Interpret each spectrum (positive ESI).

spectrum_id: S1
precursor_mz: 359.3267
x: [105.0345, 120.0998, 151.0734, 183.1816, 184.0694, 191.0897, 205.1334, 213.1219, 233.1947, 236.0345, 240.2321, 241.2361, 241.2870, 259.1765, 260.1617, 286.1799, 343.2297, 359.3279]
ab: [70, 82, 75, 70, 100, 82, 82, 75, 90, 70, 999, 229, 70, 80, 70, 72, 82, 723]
ion: ["C7H5O+", null, null, null, null, null, null, null, null, null, "C15H30NO+ (loss of C5H13NO2)", null, "C17H37+ (loss of C3H6N2O3)", null, null, null, null, "precursor"]
ID: [M]+ of C20H43N2O3; a weak lead is CCCCCCCCCCCC(=O)NCCC[N+](C)(C)CC(O)CO or something close to it. Likely class: Fatty Acyls. A better scan would help confirm this. Confidence 0.68. It comes off at 4.5 min.
Structure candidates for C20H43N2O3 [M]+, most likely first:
  CCCCCCCCCCCC(=O)NCCC[N+](C)(C)CC(O)CO (0.68)
  other (0.32)

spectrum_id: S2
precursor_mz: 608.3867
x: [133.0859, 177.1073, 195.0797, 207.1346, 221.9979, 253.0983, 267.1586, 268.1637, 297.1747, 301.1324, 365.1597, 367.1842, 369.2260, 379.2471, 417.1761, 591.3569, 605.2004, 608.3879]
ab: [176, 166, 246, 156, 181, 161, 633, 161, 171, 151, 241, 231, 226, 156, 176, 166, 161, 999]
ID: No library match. No formula scored well. Precursor loses NH3 to 591.3569. It comes off at 3.0 min.

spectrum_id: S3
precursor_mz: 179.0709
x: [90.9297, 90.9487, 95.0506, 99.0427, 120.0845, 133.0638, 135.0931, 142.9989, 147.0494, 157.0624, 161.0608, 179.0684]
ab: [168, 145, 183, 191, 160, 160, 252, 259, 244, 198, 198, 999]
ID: Ion C10H11O3+, likely [M+H]+ of C10H10O3; structure open. It comes off at 3.0 min.

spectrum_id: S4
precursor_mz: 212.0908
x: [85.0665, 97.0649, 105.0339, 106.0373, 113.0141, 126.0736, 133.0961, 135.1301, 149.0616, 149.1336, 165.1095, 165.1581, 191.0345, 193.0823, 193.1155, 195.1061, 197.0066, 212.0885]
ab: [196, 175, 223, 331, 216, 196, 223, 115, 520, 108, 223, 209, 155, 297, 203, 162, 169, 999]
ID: Composition C8H15NNaO4+; not identified further. This ion alone may not settle the call. Much of the strong signal is not assigned to this ion. It comes off at 2.1 min.

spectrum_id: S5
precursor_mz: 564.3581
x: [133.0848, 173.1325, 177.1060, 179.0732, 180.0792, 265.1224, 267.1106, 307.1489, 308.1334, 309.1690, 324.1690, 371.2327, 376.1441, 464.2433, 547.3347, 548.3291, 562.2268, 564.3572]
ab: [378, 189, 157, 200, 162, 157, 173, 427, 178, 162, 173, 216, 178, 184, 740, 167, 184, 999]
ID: Ion formula probably C24H54NO13+. A better scan would help confirm this. It comes off at 2.9 min.

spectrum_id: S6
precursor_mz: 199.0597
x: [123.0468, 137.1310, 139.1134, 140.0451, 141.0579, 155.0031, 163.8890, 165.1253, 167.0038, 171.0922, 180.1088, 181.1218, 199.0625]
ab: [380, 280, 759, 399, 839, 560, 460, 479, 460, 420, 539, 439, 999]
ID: Ion formula probably C9H11O5+. A better scan would help confirm this. Much of the strong signal is not assigned to this ion. It comes off at 2.9 min.

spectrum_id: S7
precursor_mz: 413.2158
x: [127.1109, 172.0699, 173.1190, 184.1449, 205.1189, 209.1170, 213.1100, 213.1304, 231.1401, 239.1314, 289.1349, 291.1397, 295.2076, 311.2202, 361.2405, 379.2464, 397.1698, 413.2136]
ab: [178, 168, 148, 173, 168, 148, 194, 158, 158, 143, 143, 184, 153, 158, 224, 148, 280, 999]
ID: Ion formula probably C19H34NaO8+. This ion alone may not settle the call. It comes off at 4.0 min.

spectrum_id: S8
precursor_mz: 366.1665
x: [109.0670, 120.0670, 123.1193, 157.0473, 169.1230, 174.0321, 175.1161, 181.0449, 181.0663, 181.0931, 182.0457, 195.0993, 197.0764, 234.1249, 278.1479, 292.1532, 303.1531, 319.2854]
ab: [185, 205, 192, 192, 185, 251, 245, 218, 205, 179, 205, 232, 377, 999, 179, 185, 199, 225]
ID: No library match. Tentative formulas, best first: C17H24N3O6+ (77% of fragment height). Precursor loses C5H8O4 to 234.1249. It comes off at 2.7 min.

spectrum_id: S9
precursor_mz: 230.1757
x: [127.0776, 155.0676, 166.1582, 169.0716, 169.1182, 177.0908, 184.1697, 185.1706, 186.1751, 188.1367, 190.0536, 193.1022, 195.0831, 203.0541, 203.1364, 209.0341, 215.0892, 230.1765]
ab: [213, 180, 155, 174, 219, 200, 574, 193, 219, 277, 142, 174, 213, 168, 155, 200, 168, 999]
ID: Ion formula probably C12H24NO3+. Much of the strong signal is not assigned to this ion. It comes off at 2.7 min.

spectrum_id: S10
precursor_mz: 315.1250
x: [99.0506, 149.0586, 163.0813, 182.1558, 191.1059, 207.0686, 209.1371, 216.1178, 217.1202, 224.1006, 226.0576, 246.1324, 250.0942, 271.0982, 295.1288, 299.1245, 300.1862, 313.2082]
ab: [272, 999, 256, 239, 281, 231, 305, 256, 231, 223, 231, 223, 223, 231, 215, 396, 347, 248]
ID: Ion formula probably C18H19O5+. A better scan would help confirm this. Much of the strong signal is not assigned to this ion. It comes off at 3.0 min.

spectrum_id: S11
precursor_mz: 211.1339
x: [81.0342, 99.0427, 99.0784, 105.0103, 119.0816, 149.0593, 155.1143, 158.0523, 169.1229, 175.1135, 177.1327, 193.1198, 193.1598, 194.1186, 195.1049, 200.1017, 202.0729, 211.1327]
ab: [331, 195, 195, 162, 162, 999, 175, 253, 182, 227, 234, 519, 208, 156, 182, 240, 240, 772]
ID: Ion formula probably C12H19O3+. It comes off at 4.5 min.

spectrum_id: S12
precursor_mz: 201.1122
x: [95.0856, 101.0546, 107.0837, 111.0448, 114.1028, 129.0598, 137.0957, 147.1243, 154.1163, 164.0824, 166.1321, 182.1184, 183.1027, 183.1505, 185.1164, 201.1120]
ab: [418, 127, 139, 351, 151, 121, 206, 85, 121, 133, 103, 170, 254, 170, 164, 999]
ion: ["C7H11+ (loss of C3H6O4)", null, null, "C6H7O2+ (loss of C4H10O2)", null, null, "C9H13O+ (loss of CH2O2 + H2O)", null, null, null, null, null, "C10H15O3+ (loss of H2O)", null, null, "precursor"]
ID: Ion formula probably C10H17O4+. Confidence 0.81. It comes off at 3.5 min.

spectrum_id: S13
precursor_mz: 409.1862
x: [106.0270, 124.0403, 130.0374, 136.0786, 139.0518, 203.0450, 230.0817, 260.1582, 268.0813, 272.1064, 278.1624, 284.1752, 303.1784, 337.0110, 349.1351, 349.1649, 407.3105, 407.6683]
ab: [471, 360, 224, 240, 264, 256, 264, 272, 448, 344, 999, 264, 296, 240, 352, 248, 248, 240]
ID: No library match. Tentative formulas, best first: C22H25N4O4+ (82% of fragment height). Precursor loses C2H4O2 to 349.1649. It comes off at 2.5 min.

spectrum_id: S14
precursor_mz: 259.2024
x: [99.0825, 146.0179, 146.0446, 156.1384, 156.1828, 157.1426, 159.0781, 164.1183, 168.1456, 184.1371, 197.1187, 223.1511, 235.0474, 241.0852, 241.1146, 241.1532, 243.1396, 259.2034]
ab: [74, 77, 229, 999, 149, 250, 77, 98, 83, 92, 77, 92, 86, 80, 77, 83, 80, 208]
ion: [null, null, null, "C9H18NO+ (loss of C4H9NO2)", null, null, "C6H11N2O3+ (loss of C7H16)", null, null, null, null, null, null, null, null, null, null, "precursor"]
ID: Ion C13H27N2O3+, likely [M+H]+ of C13H26N2O3; structure open. A better scan would help confirm this. Confidence 0.74. It comes off at 2.2 min.

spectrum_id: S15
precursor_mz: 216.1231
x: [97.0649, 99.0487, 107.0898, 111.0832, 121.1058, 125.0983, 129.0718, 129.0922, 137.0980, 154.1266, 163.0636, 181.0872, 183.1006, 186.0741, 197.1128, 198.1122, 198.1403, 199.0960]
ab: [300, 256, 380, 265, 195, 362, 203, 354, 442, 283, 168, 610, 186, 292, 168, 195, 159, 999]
ion: ["C6H9O+ (loss of C4H9NO3)", null, null, null, null, null, null, "C7H13O2+ (loss of C3H5NO2)", "C9H13O+ (loss of CH5NO3)", null, null, "C10H13O3+ (loss of H2O + NH3)", null, "C8H12NO4+ (loss of C2H6)", null, "C10H16NO3+ (loss of H2O)", null, "C10H15O4+ (loss of NH3)"]
ID: Ion formula probably C10H18NO4+. Confidence 0.87. It comes off at 2.2 min.

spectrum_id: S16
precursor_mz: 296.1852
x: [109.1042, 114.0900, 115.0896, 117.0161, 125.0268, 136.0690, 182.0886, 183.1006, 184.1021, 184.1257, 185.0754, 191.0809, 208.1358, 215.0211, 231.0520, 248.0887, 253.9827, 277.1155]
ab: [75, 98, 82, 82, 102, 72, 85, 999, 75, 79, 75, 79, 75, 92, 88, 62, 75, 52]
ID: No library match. Tentative formulas, best first: C16H26NO4+ (35% of fragment height). It comes off at 1.3 min.

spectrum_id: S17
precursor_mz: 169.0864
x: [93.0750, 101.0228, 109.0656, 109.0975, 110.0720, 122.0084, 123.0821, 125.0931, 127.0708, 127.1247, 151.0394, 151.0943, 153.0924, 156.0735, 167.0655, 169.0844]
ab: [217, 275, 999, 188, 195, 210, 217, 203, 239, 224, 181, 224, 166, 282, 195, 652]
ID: Ion C9H13O3+, likely [M+H]+ of C9H12O3; structure open. It comes off at 2.4 min.

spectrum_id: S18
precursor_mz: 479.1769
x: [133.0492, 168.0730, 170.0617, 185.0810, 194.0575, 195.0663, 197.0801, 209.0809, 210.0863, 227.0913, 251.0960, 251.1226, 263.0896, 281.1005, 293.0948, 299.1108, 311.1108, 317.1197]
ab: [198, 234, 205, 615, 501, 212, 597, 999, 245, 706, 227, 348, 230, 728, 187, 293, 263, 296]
ion: ["C5H9O4+", null, null, "C9H13O4+", null, "C10H11O4+", "C10H13O4+", "C11H13O4+", null, "C11H15O5+", null, null, "C14H15O5+", "C14H17O6+ (loss of C6H14O7)", null, "C14H19O7+ (loss of C6H12O6)", "C15H19O7+ (loss of C5H12O6)", "C14H21O8+ (loss of C6H10O5)"]
ID: [M+H]+ of C20H30O13; probably Kelampayoside A, COc1cc(OC2OC(COC3OCC(O)(CO)C3O)C(O)C(O)C2O)cc(OC)c1OC or a near isomer. Likely class: Organooxygen compounds. Confidence 0.85. It comes off at 2.2 min.
Structure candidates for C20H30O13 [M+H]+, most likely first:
  Kelampayoside A, COc1cc(OC2OC(COC3OCC(O)(CO)C3O)C(O)C(O)C2O)cc(OC)c1OC (0.23)
  COc1cc(OC2OC(COC3OCC(O)C(O)C3O)C(O)C(O)C2O)cc(OC)c1OC (0.03)
  other (0.74)

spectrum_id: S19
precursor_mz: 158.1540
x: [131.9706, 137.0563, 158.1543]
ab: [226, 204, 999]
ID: Ion formula probably C9H20NO+. A better scan would help confirm this. It comes off at 4.4 min.

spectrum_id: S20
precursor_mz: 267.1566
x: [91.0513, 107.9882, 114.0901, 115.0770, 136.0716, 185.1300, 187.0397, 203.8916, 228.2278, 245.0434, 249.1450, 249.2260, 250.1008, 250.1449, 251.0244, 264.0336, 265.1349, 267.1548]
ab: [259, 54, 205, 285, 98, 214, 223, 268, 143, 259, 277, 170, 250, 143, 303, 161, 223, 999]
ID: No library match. No formula scored well. Precursor loses H2O to 249.1450. Small ions: 115.0770 C6H11O2+. It comes off at 1.8 min.

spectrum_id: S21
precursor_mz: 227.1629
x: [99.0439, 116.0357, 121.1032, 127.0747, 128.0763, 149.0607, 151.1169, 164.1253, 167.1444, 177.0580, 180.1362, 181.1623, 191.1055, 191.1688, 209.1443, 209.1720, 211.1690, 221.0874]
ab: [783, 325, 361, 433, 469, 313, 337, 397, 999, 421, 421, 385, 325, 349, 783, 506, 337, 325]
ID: Ion formula probably C13H23O3+. Much of the strong signal is not assigned to this ion. It comes off at 4.2 min.

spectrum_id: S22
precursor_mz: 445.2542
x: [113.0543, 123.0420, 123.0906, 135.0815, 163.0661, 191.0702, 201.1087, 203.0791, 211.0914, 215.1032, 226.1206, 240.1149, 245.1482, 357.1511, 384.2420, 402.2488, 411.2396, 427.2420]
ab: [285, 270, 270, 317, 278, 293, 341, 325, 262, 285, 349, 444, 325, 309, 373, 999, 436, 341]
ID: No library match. No formula scored well. Precursor loses H2O to 427.2420, HNCO to 402.2488. It comes off at 3.7 min.

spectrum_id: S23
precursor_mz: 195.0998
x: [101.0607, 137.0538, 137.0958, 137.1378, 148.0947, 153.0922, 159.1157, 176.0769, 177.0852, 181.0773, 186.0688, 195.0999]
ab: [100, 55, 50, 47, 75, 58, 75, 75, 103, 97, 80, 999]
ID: Ion formula probably C9H16NaO3+. This ion alone may not settle the call. It comes off at 3.8 min.

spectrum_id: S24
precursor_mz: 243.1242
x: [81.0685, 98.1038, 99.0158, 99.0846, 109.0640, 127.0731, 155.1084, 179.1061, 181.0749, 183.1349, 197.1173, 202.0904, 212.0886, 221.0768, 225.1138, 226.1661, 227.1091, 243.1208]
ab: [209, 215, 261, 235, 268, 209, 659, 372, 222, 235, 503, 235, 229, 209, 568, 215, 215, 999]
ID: Ion formula probably C12H19O5+. A better scan would help confirm this. It comes off at 3.5 min.

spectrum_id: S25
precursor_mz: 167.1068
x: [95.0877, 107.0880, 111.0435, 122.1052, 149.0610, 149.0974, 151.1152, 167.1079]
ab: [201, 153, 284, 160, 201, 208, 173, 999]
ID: Ion C10H15O2+, likely [M+H]+ of C10H14O2; structure open. It comes off at 2.7 min.

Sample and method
Species: Homo sapiens
MS platform: maXis
Material: skin swab, upper back
Method: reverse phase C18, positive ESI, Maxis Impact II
Clinical group: healthy
Time: Week 11
Dataset: Lululemon clothes study
